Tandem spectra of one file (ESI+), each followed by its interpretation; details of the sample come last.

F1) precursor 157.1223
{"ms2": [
  {"mz": 79.0540, "intensity": 4, "ion": "C6H7+ loss of C3H10O2"},
  {"mz": 81.0697, "intensity": 14, "ion": "C6H9+ loss of C3H8O2"},
  {"mz": 83.0516, "intensity": 5},
  {"mz": 93.0690, "intensity": 11, "ion": "C7H9+ loss of C2H8O2"},
  {"mz": 94.0743, "intensity": 3},
  {"mz": 95.0839, "intensity": 5},
  {"mz": 96.0895, "intensity": 3},
  {"mz": 97.0656, "intensity": 10, "ion": "C6H9O+ loss of C3H8O"},
  {"mz": 97.0990, "intensity": 16},
  {"mz": 97.1180, "intensity": 4},
  {"mz": 99.0819, "intensity": 5},
  {"mz": 101.0602, "intensity": 6, "ion": "C5H9O2+ loss of C4H8"},
  {"mz": 109.1009, "intensity": 3},
  {"mz": 111.1180, "intensity": 10},
  {"mz": 112.1184, "intensity": 5},
  {"mz": 115.1125, "intensity": 4, "ion": "C7H15O+ loss of C2H2O"},
  {"mz": 121.1000, "intensity": 20},
  {"mz": 122.1046, "intensity": 3},
  {"mz": 130.1186, "intensity": 3},
  {"mz": 132.8515, "intensity": 4},
  {"mz": 138.0961, "intensity": 3},
  {"mz": 139.1120, "intensity": 100, "ion": "C9H15O+ loss of H2O"},
  {"mz": 140.1166, "intensity": 15},
  {"mz": 141.0906, "intensity": 3},
  {"mz": 146.0713, "intensity": 3},
  {"mz": 148.0625, "intensity": 4},
  {"mz": 151.0111, "intensity": 3},
  {"mz": 157.1225, "intensity": 60, "ion": "precursor"}
]}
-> Ion C9H17O2+, likely [M+H]+ of C9H16O2; structure open. This scan alone may not settle the call. Retention time: 195 s.
Chance of each structure for C9H16O2 [M+H]+: Delta-nonalactone, CCCCC1CCCC(=O)O1 0.21; -Nonanolactone, CCCCCC1CCC(=O)O1 0.08; 5-pentan-2-yloxolan-2-one, CCCC(C)C1CCC(=O)O1 0.05; not listed 0.66

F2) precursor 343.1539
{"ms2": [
  {"mz": 97.0275, "intensity": 9, "ion": "C5H5O2+"},
  {"mz": 97.0670, "intensity": 7},
  {"mz": 105.0332, "intensity": 22, "ion": "C7H5O+"},
  {"mz": 121.0643, "intensity": 11, "ion": "C8H9O+"},
  {"mz": 127.0747, "intensity": 9, "ion": "C7H11O2+"},
  {"mz": 140.0459, "intensity": 8},
  {"mz": 143.1059, "intensity": 8, "ion": "C8H15O2+"},
  {"mz": 153.0888, "intensity": 10},
  {"mz": 163.0755, "intensity": 100, "ion": "C10H11O2+"},
  {"mz": 164.0801, "intensity": 15},
  {"mz": 169.0866, "intensity": 8, "ion": "C9H13O3+"},
  {"mz": 171.1044, "intensity": 8},
  {"mz": 177.0952, "intensity": 9},
  {"mz": 181.0492, "intensity": 34, "ion": "C9H9O4+"},
  {"mz": 206.1501, "intensity": 8},
  {"mz": 209.1117, "intensity": 8},
  {"mz": 221.1106, "intensity": 9},
  {"mz": 227.1294, "intensity": 10},
  {"mz": 233.1514, "intensity": 11},
  {"mz": 291.0909, "intensity": 10},
  {"mz": 291.1943, "intensity": 9},
  {"mz": 309.1767, "intensity": 16},
  {"mz": 309.2071, "intensity": 8},
  {"mz": 323.1855, "intensity": 8},
  {"mz": 326.2243, "intensity": 9},
  {"mz": 340.7218, "intensity": 8},
  {"mz": 341.1562, "intensity": 23},
  {"mz": 341.2048, "intensity": 9}
]}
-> Likely Di(propylene glycol) dibenzoate, CC(COCC(C)OC(=O)c1ccccc1)OC(=O)c1ccccc1 or a close isomer (C20H22O5, [M+H]+). Retention time: 194 s.
Chance of each structure for C20H22O5 [M+H]+: Di(propylene glycol) dibenzoate, CC(COCC(C)OC(=O)c1ccccc1)OC(=O)c1ccccc1 0.43; 3-(3-benzoyloxypropoxy)propyl benzoate, O=C(OCCCOCCCOC(=O)c1ccccc1)c1ccccc1 0.08; 2-(2-benzoyloxypropoxy)propyl benzoate, CC(COC(=O)c1ccccc1)OCC(C)OC(=O)c1ccccc1 0.06; not listed 0.43

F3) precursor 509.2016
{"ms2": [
  {"mz": 96.0417, "intensity": 3},
  {"mz": 105.1121, "intensity": 3},
  {"mz": 123.0447, "intensity": 3},
  {"mz": 154.0974, "intensity": 3},
  {"mz": 181.0499, "intensity": 100, "ion": "C9H9O4+"},
  {"mz": 182.0518, "intensity": 12},
  {"mz": 192.1173, "intensity": 3},
  {"mz": 199.0597, "intensity": 13, "ion": "C9H11O5+"},
  {"mz": 211.1357, "intensity": 3},
  {"mz": 227.1289, "intensity": 4},
  {"mz": 231.1362, "intensity": 4},
  {"mz": 233.0741, "intensity": 4},
  {"mz": 249.1145, "intensity": 3},
  {"mz": 249.1638, "intensity": 3},
  {"mz": 263.1693, "intensity": 4},
  {"mz": 267.1209, "intensity": 13},
  {"mz": 267.1536, "intensity": 9},
  {"mz": 279.1283, "intensity": 3},
  {"mz": 291.1025, "intensity": 4},
  {"mz": 291.1941, "intensity": 3},
  {"mz": 303.1210, "intensity": 9, "ion": "C17H19O5+"},
  {"mz": 317.0717, "intensity": 5},
  {"mz": 325.0940, "intensity": 3},
  {"mz": 343.1005, "intensity": 22, "ion": "C15H19O9+"},
  {"mz": 491.2554, "intensity": 4},
  {"mz": 506.2947, "intensity": 4},
  {"mz": 507.2565, "intensity": 4},
  {"mz": 507.2670, "intensity": 4}
]}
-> Tentative composition C25H33O11+. This scan alone may not settle the call. Retention time: 203 s.

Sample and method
Sample origin: Homo sapiens
Acquired on: maXis
Preparation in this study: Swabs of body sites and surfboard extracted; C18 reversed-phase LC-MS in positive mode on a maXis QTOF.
Material: skin swab: Mouth
Method: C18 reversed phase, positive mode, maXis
Data set: Surferbiome Ireland
